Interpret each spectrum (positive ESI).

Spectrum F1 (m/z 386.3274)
add_peak(60.045, 29)[C2H6NO+] add_peak(69.070, 14)[C5H9+] add_peak(81.070, 36)[C6H9+] add_peak(83.086, 18)[C6H11+] add_peak(95.086, 26)[C7H11+] add_peak(109.101, 28)[C8H13+] add_peak(124.043, 100) add_peak(126.055, 18)[C6H8NO2+] add_peak(266.285, 21)[C18H36N+] add_peak(326.305, 33)[C20H40NO2+ (C2H4O2 lost)]
Identity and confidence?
Ion formula probably C22H44NO4+. RT 6.4 min.

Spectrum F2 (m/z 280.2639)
add_peak(67.055, 32)[C5H7+] add_peak(69.070, 51)[C5H9+] add_peak(81.070, 98)[C6H9+] add_peak(83.086, 47)[C6H11+] add_peak(95.086, 100)[C7H11+] add_peak(97.101, 41)[C7H13+] add_peak(109.101, 47)[C8H13+] add_peak(245.227, 51)[C18H29+ (H2O + NH3 lost)] add_peak(263.237, 50)[C18H31O+ (NH3 lost)] add_peak(280.264, 43)[precursor]
What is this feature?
Ion formula C18H34NO+; adduct and structure open. Class: Fatty Acyls. RT 6.1 min.

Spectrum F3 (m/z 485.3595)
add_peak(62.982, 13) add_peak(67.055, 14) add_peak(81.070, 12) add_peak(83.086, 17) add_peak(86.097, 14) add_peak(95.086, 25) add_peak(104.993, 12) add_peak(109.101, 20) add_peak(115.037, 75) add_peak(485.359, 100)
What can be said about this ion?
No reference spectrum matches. No confident formula. Small ions: 109.101 C8H13+, 95.086 C7H11+, 86.097 C5H12N+, 83.086 C6H11+, 81.070 C6H9+, 67.055 C5H7+. Possible markers: 86.097 (leucine or isoleucine immonium). RT 6.8 min.

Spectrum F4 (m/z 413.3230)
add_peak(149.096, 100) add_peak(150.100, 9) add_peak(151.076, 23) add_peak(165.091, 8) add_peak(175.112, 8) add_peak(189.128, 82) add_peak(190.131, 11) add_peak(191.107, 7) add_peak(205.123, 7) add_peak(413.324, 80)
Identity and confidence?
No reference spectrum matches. No confident formula. Small ions: 165.091 C10H13O2+, 151.076 C9H11O2+, 149.096 C10H13O+. RT 6.3 min.

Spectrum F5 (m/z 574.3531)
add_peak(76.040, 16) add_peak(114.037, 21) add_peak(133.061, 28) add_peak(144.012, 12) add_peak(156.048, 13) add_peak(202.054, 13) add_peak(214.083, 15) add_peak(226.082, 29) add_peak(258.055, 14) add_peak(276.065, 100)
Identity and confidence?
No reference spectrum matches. No confident formula. Small ions: 76.040 C2H6NO2+. RT 6.0 min.

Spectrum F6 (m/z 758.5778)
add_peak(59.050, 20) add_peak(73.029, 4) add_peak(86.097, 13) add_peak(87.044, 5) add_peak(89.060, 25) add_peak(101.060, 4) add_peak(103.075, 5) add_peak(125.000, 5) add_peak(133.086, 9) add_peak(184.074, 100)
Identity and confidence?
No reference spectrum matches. No confident formula. Small ions: 89.060 C4H9O2+, 87.044 C4H7O2+, 86.097 C5H12N+, 59.050 C3H7O+. Possible markers: 89.060 (polyethylene glycol unit). RT 6.4 min.

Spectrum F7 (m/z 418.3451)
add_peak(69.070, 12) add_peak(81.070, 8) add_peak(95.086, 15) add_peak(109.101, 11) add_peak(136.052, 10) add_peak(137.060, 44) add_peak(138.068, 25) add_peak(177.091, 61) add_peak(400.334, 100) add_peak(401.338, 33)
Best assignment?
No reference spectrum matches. Formula candidates: C24H49ClNO2+ 0.20. Losses from the precursor: H2O to 400.334. Small ions: 137.060 C8H9O2+, 109.101 C8H13+, 95.086 C7H11+, 81.070 C6H9+, 69.070 C5H9+. RT 6.7 min.

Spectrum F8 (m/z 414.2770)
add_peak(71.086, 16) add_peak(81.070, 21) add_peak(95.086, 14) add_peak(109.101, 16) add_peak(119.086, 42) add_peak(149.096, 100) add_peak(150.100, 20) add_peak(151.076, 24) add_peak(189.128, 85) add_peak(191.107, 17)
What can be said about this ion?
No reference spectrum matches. Formula candidates: C22H41NO4P+ 0.27. Small ions: 151.076 C9H11O2+, 149.096 C10H13O+, 119.086 C9H11+, 109.101 C8H13+, 95.086 C7H11+, 81.070 C6H9+, 71.086 C5H11+. RT 6.4 min.

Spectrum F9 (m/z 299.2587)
add_peak(57.070, 100)[C4H9+] add_peak(67.055, 48)[C5H7+] add_peak(69.070, 57)[C5H9+] add_peak(71.086, 94)[C5H11+] add_peak(81.070, 80)[C6H9+] add_peak(83.086, 61)[C6H11+] add_peak(95.086, 50)[C7H11+] add_peak(97.101, 55)[C7H13+] add_peak(141.128, 59)[C9H17O+] add_peak(184.889, 63)
Identity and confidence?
Likely formula C18H34O3 ([M+H]+, ion C18H35O3+). Class: Fatty Acyls. RT 6.7 min.
Ranked candidates for C18H34O3 [M+H]+: 9-Oxooctadecanoic acid, CCCCCCCCCC(=O)CCCCCCCC(=O)O, p=46%; 10-Oxooctadecanoic acid, CCCCCCCCC(=O)CCCCCCCCC(=O)O, p=5%; FA 18:1+1O, CCCCCCCCC1OC1CCCCCCCC(=O)O, p=4%; none of these, p=45%

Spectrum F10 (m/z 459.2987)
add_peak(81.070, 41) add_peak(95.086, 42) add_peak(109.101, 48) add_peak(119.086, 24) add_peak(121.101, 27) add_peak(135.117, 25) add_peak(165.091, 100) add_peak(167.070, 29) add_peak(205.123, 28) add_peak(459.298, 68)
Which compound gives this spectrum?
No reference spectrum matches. Formula candidates: C23H44N2O5P+ 0.65. The first would be C23H43N2O5P as [M+H]+. Assuming C23H44N2O5P+: fragments: 205.123 C13H17O2+, 165.091 C10H13O2+, 119.086 C9H11+, 109.101 C8H13+, 95.086 C7H11+, 81.070 C6H9+. RT 6.5 min.

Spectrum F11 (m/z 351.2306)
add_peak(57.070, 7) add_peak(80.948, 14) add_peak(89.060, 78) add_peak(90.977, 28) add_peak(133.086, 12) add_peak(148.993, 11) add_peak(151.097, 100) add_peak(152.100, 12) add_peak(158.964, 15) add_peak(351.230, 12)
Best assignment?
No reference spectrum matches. Formula candidates: C17H36O5P+ 0.11. Small ions: 151.097 C6H15O4+, 89.060 C4H9O2+, 57.070 C4H9+. Possible markers: 89.060 (polyethylene glycol unit). RT 6.7 min.

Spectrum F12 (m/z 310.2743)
add_peak(67.055, 68)[C5H7+] add_peak(81.070, 100)[C6H9+] add_peak(93.070, 13)[C7H9+] add_peak(95.086, 88)[C7H11+] add_peak(109.101, 46)[C8H13+] add_peak(121.101, 18) add_peak(123.117, 24)[C9H15+] add_peak(137.133, 16)[C10H17+] add_peak(277.217, 15) add_peak(293.248, 17)[C19H33O2+ (NH3 lost)]
Best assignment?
A weak lead: FA 18:3 methyl ester, C19H32O2, [M+NH4]+. RT 6.0 min.

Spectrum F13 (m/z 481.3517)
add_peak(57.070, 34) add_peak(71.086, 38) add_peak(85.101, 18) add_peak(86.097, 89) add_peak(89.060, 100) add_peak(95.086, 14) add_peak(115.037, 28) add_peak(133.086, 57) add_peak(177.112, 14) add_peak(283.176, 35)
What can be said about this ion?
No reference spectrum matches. No confident formula. Small ions: 95.086 C7H11+, 89.060 C4H9O2+, 86.097 C5H12N+, 85.101 C6H13+, 71.086 C5H11+, 57.070 C4H9+. Possible markers: 89.060 (polyethylene glycol unit), 86.097 (leucine or isoleucine immonium). RT 5.9 min.

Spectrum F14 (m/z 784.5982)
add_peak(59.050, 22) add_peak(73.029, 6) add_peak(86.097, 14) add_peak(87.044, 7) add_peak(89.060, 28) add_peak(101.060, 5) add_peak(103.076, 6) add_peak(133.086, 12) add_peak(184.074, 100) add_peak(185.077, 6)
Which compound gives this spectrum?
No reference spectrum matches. No confident formula. Small ions: 103.076 C5H11O2+, 101.060 C5H9O2+, 89.060 C4H9O2+, 87.044 C4H7O2+, 86.097 C5H12N+, 73.029 C3H5O2+, 59.050 C3H7O+. Possible markers: 89.060 (polyethylene glycol unit). RT 6.8 min.

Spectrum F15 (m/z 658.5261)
add_peak(59.050, 67)[C3H7O+] add_peak(67.055, 40)[C5H7+] add_peak(81.070, 57)[C6H9+] add_peak(89.060, 100) add_peak(95.086, 37)[C7H11+] add_peak(109.101, 36)[C8H13+] add_peak(121.101, 53) add_peak(133.086, 44) add_peak(135.117, 54) add_peak(277.217, 52)[C18H29O2+]
Which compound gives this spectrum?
Ion formula probably C37H72NO8+. RT 6.2 min.

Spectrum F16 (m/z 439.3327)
add_peak(81.070, 33)[C6H9+] add_peak(89.060, 60) add_peak(95.086, 32)[C7H11+] add_peak(118.065, 52)[C8H8N+] add_peak(133.086, 31) add_peak(157.076, 36)[C10H9N2+] add_peak(175.087, 100)[C10H11N2O+] add_peak(239.149, 36) add_peak(294.280, 76)[C19H36NO+] add_peak(373.233, 39)
What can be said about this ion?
Likely formula C28H42N2O2 ([M+H]+, ion C28H43N2O2+). RT 6.9 min.
Ranked candidates for C28H42N2O2 [M+H]+: CCCCCC=CCCCCCCCCCCC(=O)NCC(=O)c1c[nH]c2ccccc12 (in silico), p=11%; N-[2-(1H-indol-3-yl)-2-oxoethyl]octadec-9-enamide, CCCCCCCCC=CCCCCCCCC(=O)NCC(=O)c1c[nH]c2ccccc12 (in silico), p=8%; CCCCCCC(CC=CCCCCCCCC(=O)OC)N=Cc1c[nH]c2ccccc12, p=5%; none of these, p=76%

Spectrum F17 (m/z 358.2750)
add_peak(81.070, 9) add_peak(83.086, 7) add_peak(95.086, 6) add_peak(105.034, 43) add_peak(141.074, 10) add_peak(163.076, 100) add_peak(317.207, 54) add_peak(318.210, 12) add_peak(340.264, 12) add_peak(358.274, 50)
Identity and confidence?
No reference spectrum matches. No confident formula. Losses from the precursor: H2O to 340.264. Small ions: 95.086 C7H11+, 83.086 C6H11+, 81.070 C6H9+. RT 6.1 min.

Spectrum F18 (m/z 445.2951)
add_peak(69.070, 31)[C5H9+] add_peak(81.070, 30)[C6H9+] add_peak(95.086, 38)[C7H11+] add_peak(136.076, 100) add_peak(149.097, 23)[C10H13O+] add_peak(162.022, 23) add_peak(165.055, 54)[C9H9O3+] add_peak(165.091, 39)[C10H13O2+] add_peak(182.082, 98) add_peak(377.266, 33)
What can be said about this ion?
Ion formula probably C27H41O5+. A better scan would help confirm this. RT 6.1 min.

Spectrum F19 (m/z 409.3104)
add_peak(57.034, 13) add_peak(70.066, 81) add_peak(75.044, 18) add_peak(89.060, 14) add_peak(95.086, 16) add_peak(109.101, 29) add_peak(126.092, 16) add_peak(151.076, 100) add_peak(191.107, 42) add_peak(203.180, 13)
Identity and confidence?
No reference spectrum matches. No confident formula. Small ions: 151.076 C9H11O2+, 126.092 C7H12NO+, 109.101 C8H13+, 95.086 C7H11+, 89.060 C4H9O2+, 75.044 C3H7O2+, 70.066 C4H8N+, 57.034 C3H5O+. Possible markers: 70.066 (proline immonium). RT 6.3 min.

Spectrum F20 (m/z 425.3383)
add_peak(57.070, 16)[C4H9+] add_peak(71.086, 24)[C5H11+] add_peak(81.070, 17)[C6H9+] add_peak(89.060, 17) add_peak(109.101, 17)[C8H13+] add_peak(165.091, 30)[C10H13O2+] add_peak(176.107, 23)[C11H14NO+] add_peak(194.118, 58)[C11H16NO2+] add_peak(222.113, 100)[C12H16NO3+] add_peak(240.123, 39)[C12H18NO4+]
Annotation?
Likely formula C24H41NO4 ([M+NH4]+, ion C24H45N2O4+). RT 6.8 min.

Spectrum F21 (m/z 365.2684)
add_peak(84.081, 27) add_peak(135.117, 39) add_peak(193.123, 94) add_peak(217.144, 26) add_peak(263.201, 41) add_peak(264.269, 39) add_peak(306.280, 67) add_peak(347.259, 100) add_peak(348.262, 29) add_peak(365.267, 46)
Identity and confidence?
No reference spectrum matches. No confident formula. Losses from the precursor: H2O to 347.259. Small ions: 84.081 C5H10N+. Possible markers: 84.081 (lysine or pipecolate immonium). RT 6.3 min.

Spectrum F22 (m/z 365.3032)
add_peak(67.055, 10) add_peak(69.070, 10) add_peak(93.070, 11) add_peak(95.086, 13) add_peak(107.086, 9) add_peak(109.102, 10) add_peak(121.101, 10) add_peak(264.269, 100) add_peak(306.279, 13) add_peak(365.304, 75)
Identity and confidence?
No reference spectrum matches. No confident formula. Small ions: 109.102 C8H13+, 107.086 C8H11+, 95.086 C7H11+, 93.070 C7H9+, 69.070 C5H9+, 67.055 C5H7+. RT 6.1 min.

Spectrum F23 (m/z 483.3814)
add_peak(81.070, 4)[C6H9+] add_peak(89.060, 18) add_peak(95.086, 3)[C7H11+] add_peak(133.086, 11) add_peak(240.233, 4) add_peak(283.176, 7) add_peak(313.274, 3)[C19H37O3+] add_peak(321.277, 5)[C19H38NaO2+] add_peak(453.371, 10)[C29H50NaO2+ (CH2O lost)] add_peak(483.382, 100)[precursor]
Which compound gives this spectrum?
Ion formula probably C30H52NaO3+. This ion alone may not settle the call. RT 6.5 min.

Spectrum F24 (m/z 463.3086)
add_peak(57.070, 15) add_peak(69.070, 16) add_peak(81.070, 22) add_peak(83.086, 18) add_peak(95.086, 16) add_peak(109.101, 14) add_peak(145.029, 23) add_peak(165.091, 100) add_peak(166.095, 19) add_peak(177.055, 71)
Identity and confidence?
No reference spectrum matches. No confident formula. Small ions: 165.091 C10H13O2+, 109.101 C8H13+, 95.086 C7H11+, 83.086 C6H11+, 81.070 C6H9+, 69.070 C5H9+, 57.070 C4H9+. RT 6.8 min.

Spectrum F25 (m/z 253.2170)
add_peak(67.055, 32)[C5H7+] add_peak(69.070, 30)[C5H9+] add_peak(81.070, 46)[C6H9+] add_peak(83.086, 22)[C6H11+] add_peak(95.086, 67)[C7H11+] add_peak(109.101, 40)[C8H13+] add_peak(123.117, 19)[C9H15+] add_peak(135.117, 21) add_peak(184.889, 100) add_peak(217.196, 24)[C16H25+ (2 H2O lost)]
Annotation?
Ion formula C16H29O2+; adduct and structure open. RT 6.3 min.

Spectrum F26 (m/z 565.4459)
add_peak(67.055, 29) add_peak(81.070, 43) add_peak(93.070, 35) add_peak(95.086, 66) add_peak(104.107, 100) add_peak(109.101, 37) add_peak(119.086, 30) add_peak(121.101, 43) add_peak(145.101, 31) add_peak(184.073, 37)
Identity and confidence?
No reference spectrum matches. No confident formula. Small ions: 145.101 C11H13+, 119.086 C9H11+, 109.101 C8H13+, 104.107 C5H14NO+, 95.086 C7H11+, 93.070 C7H9+, 81.070 C6H9+, 67.055 C5H7+. Possible markers: 104.107 (choline). RT 6.5 min.

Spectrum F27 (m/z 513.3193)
add_peak(57.070, 20)[C4H9+] add_peak(71.086, 17)[C5H11+] add_peak(81.070, 8)[C6H9+] add_peak(85.101, 10)[C6H13+] add_peak(95.086, 12)[C7H11+] add_peak(98.984, 11)[H4O4P+] add_peak(109.101, 7)[C8H13+] add_peak(155.011, 22)[C3H8O5P+] add_peak(341.306, 100)[C21H41O3+] add_peak(342.309, 24)
Annotation?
Probably LPG 18:0, C24H49O9P, as [M+H]+. RT 6.0 min.

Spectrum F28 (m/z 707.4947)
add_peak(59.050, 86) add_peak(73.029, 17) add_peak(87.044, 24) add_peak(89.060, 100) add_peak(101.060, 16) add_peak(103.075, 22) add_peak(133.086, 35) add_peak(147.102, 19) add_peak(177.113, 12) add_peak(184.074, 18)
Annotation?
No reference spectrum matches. Formula candidates: C37H71O12+ 0.78. The first would be C37H70O12 as [M+H]+. Assuming C37H71O12+: assigned ions: 177.113 C8H17O4+, 147.102 C7H15O3+, 103.075 C5H11O2+, 101.060 C5H9O2+, 89.060 C4H9O2+, 87.044 C4H7O2+, 73.029 C3H5O2+, 59.050 C3H7O+. RT 6.2 min.

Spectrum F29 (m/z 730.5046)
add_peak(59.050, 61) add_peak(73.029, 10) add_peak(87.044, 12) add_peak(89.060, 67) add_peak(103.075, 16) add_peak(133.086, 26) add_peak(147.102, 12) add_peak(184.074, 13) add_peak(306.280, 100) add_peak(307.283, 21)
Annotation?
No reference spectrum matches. No confident formula. Small ions: 147.102 C7H15O3+, 103.075 C5H11O2+, 89.060 C4H9O2+, 87.044 C4H7O2+, 73.029 C3H5O2+, 59.050 C3H7O+. Possible markers: 89.060 (polyethylene glycol unit). RT 6.8 min.

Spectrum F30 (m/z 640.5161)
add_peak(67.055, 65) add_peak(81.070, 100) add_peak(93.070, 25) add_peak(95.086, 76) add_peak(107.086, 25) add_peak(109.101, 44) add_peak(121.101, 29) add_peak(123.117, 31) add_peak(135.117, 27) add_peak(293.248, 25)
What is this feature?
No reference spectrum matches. Formula candidates: C37H70NO7+ 0.86. Assuming C37H70NO7+: peaks explained: 293.248 C19H33O2+, 123.117 C9H15+, 109.101 C8H13+, 107.086 C8H11+, 95.086 C7H11+, 93.070 C7H9+, 81.070 C6H9+, 67.055 C5H7+. RT 6.9 min.

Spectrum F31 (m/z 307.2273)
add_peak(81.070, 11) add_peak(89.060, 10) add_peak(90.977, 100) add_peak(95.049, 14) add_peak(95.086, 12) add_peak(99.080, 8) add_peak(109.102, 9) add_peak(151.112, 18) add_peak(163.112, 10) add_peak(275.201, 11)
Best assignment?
Ion formula C19H31O3+; adduct and structure open. Some main peaks are unassigned, so the spectrum may be mixed. RT 6.6 min.

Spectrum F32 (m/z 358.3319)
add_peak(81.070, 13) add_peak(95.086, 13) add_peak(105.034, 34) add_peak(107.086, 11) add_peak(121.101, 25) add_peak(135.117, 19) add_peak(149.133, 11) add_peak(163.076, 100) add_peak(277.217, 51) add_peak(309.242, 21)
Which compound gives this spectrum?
Ion formula probably C21H44NO3+. RT 6.7 min.

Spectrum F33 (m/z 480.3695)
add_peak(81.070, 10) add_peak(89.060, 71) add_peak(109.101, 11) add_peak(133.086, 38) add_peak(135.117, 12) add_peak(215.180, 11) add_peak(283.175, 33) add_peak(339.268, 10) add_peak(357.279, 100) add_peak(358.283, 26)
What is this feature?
Likely formula C28H46O5 ([M+NH4]+, ion C28H50NO5+). RT 6.1 min.

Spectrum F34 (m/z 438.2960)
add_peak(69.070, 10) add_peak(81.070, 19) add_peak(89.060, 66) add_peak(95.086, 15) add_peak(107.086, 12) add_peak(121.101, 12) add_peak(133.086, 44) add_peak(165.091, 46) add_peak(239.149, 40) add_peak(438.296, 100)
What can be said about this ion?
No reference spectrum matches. Formula candidates: C23H40N3O5+ 0.10. Small ions: 107.086 C8H11+, 95.086 C7H11+, 89.060 C4H9O2+, 81.070 C6H9+, 69.070 C5H9+. Possible markers: 89.060 (polyethylene glycol unit). RT 6.5 min.

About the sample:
Sample origin: Mus musculus
Acquired on: Q Exactive
Method: C18 positive mode DDA Q Exactive
Material: feces
Project: Maternal Infant Mouse Antibiotics
Keywords: antibiotics, milk
